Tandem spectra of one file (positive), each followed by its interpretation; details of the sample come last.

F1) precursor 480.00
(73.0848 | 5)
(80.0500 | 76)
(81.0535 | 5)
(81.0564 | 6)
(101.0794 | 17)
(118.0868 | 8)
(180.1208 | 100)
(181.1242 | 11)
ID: Small ions: 118.0868 C5H12NO2+, 80.0500 C5H6N+. It comes off at 89 s.

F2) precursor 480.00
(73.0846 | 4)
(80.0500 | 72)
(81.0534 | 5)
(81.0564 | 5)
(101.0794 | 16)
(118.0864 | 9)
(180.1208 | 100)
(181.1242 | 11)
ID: Small ions: 118.0864 C5H12NO2+, 80.0500 C5H6N+. It comes off at 90 s.

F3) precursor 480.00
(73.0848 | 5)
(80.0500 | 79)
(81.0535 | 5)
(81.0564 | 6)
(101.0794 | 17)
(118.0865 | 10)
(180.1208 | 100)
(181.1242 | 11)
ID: Small ions: 118.0865 C5H12NO2+, 80.0500 C5H6N+. It comes off at 90 s.

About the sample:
Source given for the study: Water
Sample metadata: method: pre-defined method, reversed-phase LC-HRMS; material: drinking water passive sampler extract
